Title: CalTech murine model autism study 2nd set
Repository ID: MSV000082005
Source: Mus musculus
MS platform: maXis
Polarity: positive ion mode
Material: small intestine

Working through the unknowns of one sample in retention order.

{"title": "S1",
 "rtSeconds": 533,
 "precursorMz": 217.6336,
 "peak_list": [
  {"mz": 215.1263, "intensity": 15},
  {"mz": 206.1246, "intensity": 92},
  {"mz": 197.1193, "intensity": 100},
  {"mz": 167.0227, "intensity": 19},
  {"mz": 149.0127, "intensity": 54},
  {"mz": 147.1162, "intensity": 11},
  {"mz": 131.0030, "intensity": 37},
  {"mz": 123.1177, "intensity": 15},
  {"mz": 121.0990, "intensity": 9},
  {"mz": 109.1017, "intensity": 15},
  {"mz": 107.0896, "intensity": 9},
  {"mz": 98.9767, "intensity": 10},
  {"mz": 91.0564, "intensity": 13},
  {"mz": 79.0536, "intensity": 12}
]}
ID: No annotation.

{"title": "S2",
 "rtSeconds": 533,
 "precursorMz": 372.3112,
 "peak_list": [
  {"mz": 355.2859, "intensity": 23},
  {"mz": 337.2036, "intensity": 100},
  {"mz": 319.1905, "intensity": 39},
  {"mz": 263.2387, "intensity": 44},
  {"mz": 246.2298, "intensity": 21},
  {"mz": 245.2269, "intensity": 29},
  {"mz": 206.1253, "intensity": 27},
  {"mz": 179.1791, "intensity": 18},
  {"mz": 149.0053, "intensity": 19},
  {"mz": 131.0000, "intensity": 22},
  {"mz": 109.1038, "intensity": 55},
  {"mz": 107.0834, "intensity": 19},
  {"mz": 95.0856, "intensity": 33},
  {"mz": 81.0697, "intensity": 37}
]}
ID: Best ion formula, uncertain: C21H42NO4+. Much of the strong signal is not assigned to this ion.

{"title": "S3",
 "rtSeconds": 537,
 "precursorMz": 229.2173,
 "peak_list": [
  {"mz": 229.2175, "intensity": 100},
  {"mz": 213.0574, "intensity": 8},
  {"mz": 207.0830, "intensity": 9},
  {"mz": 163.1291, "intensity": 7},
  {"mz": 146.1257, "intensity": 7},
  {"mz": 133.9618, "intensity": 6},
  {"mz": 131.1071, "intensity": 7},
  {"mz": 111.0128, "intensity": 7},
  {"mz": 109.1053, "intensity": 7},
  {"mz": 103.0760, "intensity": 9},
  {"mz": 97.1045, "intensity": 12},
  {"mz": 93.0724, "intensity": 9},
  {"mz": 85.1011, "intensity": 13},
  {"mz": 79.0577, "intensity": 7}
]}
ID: Best ion formula, uncertain: C14H29O2+.

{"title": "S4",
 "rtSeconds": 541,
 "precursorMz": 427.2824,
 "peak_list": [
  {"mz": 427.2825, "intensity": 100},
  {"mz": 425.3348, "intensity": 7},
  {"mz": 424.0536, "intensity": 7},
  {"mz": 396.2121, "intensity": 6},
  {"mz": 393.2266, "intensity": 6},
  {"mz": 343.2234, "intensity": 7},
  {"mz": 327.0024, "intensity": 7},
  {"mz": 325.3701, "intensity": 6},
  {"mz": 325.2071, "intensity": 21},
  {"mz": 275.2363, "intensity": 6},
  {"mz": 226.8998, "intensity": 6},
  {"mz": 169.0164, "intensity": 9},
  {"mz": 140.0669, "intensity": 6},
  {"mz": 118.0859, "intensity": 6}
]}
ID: Composition C25H40NaO4+; not identified further. This ion alone may not settle the call.

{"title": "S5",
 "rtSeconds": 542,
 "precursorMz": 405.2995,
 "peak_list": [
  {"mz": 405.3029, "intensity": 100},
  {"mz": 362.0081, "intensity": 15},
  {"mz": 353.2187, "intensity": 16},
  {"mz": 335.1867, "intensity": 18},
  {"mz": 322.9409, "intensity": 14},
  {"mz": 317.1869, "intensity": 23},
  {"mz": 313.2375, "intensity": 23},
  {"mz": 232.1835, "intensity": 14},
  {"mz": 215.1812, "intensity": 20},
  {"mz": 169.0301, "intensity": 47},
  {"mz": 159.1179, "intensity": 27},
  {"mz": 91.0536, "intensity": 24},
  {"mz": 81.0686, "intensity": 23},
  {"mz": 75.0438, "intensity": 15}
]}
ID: Best ion formula, uncertain: C25H41O4+. A better scan would help confirm this.

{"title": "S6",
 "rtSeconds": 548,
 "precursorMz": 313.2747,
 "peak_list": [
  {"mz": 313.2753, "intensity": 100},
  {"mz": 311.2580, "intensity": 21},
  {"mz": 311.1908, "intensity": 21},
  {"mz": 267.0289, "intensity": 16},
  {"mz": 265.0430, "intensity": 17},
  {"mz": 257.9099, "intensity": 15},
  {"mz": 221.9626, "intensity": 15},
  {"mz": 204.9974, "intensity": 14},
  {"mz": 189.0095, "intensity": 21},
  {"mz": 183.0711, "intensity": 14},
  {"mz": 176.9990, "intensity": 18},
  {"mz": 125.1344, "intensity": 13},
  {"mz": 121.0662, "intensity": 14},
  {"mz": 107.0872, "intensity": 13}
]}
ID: Best ion formula, uncertain: C19H37O3+. Much of the strong signal is not assigned to this ion.

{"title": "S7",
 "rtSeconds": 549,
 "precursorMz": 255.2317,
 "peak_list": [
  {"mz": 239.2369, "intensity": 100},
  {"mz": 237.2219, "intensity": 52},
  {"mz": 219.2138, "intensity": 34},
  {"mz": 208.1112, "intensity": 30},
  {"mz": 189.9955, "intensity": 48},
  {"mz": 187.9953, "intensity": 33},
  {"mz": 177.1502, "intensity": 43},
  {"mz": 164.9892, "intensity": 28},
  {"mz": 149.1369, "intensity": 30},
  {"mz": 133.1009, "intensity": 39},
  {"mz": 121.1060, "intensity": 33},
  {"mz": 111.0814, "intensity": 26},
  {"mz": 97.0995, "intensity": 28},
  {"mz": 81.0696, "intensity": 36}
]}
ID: Best ion formula, uncertain: C16H31O2+.

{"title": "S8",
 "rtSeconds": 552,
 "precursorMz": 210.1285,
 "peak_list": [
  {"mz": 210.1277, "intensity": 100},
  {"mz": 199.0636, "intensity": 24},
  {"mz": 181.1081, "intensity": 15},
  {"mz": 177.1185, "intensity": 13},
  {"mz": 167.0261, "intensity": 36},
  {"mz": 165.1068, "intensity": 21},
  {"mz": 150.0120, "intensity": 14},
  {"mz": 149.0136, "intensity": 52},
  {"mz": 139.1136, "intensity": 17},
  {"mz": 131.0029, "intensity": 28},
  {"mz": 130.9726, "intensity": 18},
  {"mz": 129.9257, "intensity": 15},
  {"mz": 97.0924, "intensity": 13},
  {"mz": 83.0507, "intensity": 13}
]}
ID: Precursor loses CH3NO to 165.1068.

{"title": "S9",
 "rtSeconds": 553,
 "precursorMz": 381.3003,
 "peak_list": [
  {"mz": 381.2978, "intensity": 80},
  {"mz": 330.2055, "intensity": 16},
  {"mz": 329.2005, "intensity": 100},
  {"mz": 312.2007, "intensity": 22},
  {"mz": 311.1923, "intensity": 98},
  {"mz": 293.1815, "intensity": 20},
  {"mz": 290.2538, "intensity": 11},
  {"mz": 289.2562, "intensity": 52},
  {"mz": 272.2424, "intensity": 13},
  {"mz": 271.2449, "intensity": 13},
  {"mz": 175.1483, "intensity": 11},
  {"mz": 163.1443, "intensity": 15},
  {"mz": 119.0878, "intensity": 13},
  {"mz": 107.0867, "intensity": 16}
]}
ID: Fragments with one fitting formula: 163.1443 C7H19N2O2+.

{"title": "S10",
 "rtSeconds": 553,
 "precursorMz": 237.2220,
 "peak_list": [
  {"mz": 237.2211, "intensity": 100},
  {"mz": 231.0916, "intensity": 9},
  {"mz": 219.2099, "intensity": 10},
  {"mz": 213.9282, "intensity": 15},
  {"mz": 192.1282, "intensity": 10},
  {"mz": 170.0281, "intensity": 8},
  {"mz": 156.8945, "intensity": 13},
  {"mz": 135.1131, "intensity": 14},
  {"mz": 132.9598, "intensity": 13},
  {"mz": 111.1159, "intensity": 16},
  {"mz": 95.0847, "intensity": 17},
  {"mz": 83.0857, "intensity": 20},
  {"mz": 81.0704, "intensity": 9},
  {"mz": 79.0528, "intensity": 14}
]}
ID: Likely formula C16H28O ([M+H]+, ion C16H29O+).

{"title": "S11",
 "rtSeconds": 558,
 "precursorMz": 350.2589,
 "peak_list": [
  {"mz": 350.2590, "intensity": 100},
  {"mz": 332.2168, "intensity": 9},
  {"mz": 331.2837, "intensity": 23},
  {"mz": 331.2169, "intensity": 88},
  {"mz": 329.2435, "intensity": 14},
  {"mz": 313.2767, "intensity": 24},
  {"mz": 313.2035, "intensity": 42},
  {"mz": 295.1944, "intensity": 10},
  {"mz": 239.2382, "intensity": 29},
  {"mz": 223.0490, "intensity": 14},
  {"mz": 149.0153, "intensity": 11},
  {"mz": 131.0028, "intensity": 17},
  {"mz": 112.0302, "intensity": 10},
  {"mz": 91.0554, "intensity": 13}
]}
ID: No annotation.

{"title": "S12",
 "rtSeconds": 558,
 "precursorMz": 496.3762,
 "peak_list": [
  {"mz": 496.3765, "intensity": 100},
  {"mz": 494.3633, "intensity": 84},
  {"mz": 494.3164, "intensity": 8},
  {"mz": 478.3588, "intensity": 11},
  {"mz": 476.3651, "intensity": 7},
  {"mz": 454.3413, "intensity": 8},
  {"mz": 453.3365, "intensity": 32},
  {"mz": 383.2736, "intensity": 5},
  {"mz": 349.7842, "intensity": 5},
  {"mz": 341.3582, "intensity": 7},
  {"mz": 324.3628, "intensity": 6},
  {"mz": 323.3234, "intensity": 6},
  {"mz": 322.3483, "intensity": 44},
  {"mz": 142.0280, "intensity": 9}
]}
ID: Composition C25H55NO6P+; not identified further. A better scan would help confirm this.

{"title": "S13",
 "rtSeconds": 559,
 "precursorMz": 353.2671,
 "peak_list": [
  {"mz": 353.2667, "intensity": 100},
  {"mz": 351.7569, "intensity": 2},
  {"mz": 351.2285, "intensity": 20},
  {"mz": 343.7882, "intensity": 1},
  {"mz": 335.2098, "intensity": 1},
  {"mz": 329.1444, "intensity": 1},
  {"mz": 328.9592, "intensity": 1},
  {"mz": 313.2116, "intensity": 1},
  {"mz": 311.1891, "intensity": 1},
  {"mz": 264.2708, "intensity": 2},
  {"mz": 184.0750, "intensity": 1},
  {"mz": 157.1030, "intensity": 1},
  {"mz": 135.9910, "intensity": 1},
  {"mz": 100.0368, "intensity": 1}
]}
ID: Composition C19H38NaO4+; not identified further. This ion alone may not settle the call.

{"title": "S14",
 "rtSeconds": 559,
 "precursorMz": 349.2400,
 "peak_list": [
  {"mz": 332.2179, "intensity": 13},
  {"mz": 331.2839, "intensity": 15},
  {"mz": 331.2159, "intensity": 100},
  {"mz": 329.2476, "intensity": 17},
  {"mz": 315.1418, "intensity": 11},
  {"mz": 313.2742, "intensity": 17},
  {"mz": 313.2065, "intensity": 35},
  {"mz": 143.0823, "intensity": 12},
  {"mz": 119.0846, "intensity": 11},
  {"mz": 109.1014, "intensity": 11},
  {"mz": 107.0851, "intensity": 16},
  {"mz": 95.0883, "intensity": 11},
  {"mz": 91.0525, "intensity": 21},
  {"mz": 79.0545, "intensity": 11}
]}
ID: Fragments with one fitting formula: 109.1014 C8H13+, 107.0851 C8H11+, 79.0545 C6H7+.

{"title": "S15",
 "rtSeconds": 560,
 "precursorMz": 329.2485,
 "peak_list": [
  {"mz": 329.2478, "intensity": 100, "ion": "C22H33O2+ precursor"},
  {"mz": 313.2741, "intensity": 11},
  {"mz": 311.2345, "intensity": 8},
  {"mz": 293.2297, "intensity": 4},
  {"mz": 239.2378, "intensity": 16},
  {"mz": 171.1174, "intensity": 4, "ion": "C13H15+"},
  {"mz": 163.1498, "intensity": 5},
  {"mz": 161.1328, "intensity": 6, "ion": "C12H17+"},
  {"mz": 147.1179, "intensity": 6, "ion": "C11H15+"},
  {"mz": 145.1016, "intensity": 5, "ion": "C11H13+"},
  {"mz": 135.1179, "intensity": 4, "ion": "C10H15+"},
  {"mz": 133.1018, "intensity": 5, "ion": "C10H13+"},
  {"mz": 131.0848, "intensity": 4},
  {"mz": 121.1019, "intensity": 8, "ion": "C9H13+"}
]}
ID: Composition C22H33O2+; not identified further. Confidence 1.00.

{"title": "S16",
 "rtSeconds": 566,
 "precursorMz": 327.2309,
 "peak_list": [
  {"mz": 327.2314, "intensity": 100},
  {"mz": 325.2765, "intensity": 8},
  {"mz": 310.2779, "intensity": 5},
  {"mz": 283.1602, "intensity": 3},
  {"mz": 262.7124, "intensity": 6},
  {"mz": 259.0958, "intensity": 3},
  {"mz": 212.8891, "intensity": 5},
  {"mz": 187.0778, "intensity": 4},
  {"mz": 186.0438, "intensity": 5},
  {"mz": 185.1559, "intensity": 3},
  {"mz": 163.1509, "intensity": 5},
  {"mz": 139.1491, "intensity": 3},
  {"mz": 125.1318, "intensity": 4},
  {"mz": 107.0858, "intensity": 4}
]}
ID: Composition C20H32NaO2+; not identified further. This ion alone may not settle the call.

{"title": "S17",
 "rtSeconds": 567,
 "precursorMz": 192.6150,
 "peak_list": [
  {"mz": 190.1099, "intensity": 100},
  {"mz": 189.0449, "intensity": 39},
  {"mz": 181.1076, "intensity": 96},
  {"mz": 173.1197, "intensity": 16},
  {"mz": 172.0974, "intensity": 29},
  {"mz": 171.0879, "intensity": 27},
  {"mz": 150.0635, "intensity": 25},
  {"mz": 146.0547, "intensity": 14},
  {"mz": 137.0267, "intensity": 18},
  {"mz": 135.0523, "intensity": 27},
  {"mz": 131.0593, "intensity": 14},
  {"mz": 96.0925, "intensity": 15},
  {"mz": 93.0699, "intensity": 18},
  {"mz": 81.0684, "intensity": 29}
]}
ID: No annotation.

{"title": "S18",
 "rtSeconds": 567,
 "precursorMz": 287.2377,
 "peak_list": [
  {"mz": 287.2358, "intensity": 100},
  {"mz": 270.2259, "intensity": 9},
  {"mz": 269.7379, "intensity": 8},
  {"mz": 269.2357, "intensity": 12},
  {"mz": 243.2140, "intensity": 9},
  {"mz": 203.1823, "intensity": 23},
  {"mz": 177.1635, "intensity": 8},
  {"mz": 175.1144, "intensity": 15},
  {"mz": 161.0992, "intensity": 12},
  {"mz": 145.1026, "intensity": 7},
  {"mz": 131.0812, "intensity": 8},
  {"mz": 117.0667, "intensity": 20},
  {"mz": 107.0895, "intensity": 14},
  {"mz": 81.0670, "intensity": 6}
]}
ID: Unknown.

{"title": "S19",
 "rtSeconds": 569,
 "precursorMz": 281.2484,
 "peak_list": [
  {"mz": 281.2478, "intensity": 54, "ion": "C18H33O2+ precursor"},
  {"mz": 263.2382, "intensity": 100, "ion": "C18H31O+"},
  {"mz": 246.2302, "intensity": 17},
  {"mz": 245.2264, "intensity": 39, "ion": "C18H29+"},
  {"mz": 221.2294, "intensity": 14},
  {"mz": 181.1557, "intensity": 15},
  {"mz": 179.1424, "intensity": 19},
  {"mz": 165.1628, "intensity": 20},
  {"mz": 149.1327, "intensity": 20, "ion": "C11H17+"},
  {"mz": 125.1334, "intensity": 14, "ion": "C9H17+"},
  {"mz": 111.1166, "intensity": 19, "ion": "C8H15+"},
  {"mz": 97.1025, "intensity": 49},
  {"mz": 95.0845, "intensity": 16},
  {"mz": 83.0850, "intensity": 27, "ion": "C6H11+"}
]}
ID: Composition C18H33O2+; not identified further. A better scan would help confirm this. Confidence 0.97.

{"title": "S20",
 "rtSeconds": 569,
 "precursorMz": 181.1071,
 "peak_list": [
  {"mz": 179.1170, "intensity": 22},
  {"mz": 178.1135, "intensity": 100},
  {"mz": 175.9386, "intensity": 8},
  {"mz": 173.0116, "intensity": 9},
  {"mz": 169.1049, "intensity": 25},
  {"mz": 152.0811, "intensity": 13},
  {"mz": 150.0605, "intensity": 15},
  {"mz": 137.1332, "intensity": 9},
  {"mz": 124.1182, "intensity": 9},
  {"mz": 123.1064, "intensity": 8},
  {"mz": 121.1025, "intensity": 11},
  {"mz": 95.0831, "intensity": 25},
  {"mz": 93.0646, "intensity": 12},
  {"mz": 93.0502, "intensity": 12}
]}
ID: Unknown.

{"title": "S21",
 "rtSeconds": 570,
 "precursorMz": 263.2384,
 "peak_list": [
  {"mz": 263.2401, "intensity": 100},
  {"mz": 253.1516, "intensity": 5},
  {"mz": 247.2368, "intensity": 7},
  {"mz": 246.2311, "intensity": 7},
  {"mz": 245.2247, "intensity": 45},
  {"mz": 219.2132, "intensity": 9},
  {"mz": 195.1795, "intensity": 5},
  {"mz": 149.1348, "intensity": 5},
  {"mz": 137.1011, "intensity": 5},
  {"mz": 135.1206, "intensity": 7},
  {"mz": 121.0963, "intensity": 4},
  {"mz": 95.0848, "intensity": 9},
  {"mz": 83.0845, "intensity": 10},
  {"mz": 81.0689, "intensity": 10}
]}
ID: Unassigned.

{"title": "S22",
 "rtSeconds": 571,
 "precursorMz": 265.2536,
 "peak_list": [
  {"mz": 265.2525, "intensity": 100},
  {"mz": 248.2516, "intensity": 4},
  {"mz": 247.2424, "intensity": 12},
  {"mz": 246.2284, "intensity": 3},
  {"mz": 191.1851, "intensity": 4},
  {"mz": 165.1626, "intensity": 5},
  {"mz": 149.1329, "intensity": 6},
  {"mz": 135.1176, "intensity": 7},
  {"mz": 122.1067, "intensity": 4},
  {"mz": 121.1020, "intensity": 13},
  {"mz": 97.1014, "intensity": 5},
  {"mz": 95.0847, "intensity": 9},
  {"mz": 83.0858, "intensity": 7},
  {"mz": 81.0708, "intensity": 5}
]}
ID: Composition C18H33O+; not identified further.

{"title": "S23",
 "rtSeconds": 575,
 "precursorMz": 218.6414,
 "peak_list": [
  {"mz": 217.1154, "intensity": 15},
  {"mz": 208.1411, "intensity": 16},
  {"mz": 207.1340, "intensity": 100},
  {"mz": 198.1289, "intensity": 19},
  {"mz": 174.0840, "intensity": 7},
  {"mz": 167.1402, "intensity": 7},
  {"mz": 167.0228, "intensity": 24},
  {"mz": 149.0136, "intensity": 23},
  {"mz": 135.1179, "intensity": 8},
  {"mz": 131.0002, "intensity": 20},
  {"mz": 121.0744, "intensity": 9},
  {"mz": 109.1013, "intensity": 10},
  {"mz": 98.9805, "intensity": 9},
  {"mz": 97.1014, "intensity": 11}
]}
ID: No confident match or formula.

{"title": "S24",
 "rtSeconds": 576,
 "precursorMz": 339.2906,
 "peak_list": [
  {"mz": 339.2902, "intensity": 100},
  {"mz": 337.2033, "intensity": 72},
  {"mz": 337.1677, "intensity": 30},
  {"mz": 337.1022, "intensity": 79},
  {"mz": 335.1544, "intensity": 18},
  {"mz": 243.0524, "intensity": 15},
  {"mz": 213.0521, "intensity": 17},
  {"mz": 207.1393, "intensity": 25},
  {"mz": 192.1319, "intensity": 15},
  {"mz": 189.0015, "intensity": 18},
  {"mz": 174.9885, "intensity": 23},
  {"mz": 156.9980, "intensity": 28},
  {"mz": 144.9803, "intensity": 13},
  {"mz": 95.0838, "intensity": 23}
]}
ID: Best ion formula, uncertain: C21H39O3+. A better scan would help confirm this. Much of the strong signal is not assigned to this ion.

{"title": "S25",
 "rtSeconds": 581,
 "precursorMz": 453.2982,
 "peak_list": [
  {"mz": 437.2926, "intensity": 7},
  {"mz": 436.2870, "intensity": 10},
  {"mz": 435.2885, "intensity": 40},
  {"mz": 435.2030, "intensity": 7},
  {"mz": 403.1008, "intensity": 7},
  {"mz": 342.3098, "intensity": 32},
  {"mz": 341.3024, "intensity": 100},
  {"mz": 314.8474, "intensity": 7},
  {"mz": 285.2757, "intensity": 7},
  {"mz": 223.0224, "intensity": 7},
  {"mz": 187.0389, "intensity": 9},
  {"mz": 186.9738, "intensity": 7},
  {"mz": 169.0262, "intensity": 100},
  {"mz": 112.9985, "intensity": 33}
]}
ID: Best ion formula, uncertain: C22H46O7P+. A better scan would help confirm this.

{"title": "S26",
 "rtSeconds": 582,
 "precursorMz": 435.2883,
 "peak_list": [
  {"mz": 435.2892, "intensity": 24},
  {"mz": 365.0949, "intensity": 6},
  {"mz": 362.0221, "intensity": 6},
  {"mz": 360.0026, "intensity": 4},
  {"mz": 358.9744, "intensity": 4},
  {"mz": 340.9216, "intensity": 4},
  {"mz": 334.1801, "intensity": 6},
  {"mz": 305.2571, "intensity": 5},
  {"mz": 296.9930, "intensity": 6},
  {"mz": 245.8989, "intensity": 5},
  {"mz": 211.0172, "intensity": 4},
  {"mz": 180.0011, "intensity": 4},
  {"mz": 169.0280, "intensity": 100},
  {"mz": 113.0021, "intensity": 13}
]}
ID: Composition C22H44O6P+; not identified further. A better scan would help confirm this.

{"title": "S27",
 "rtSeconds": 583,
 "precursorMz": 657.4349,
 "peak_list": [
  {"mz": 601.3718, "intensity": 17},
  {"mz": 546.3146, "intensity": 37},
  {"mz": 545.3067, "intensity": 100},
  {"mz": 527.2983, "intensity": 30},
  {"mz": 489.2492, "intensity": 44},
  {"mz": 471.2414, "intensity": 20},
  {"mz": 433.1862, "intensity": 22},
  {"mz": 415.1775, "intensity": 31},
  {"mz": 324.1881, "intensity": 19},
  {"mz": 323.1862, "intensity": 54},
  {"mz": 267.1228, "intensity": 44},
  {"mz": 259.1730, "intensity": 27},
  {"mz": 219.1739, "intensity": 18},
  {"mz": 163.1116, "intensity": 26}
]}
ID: Composition C39H61O8+; not identified further.

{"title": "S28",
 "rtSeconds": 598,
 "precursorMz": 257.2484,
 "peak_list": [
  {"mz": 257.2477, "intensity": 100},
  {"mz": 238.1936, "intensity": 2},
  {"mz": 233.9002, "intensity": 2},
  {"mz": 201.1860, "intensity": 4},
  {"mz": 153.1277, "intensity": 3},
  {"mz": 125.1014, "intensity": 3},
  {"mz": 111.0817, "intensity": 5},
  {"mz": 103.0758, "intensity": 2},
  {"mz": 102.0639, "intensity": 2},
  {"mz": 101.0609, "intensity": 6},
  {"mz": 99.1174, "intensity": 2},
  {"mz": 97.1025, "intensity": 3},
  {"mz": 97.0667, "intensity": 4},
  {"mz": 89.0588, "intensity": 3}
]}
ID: Best ion formula, uncertain: C16H33O2+. May be an in-source fragment.

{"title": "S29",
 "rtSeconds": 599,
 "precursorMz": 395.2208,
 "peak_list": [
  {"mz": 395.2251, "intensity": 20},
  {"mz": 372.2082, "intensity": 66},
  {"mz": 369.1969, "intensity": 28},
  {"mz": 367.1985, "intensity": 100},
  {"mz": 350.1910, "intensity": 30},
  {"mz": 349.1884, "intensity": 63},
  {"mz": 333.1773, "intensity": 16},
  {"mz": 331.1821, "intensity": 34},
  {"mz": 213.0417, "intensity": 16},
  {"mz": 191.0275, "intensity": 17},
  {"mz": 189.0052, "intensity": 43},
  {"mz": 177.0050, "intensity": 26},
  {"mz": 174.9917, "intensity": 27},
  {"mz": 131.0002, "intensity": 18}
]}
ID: Reads as iron adduct ion (FeC17H38N3O2Na+). Confidence 0.70.
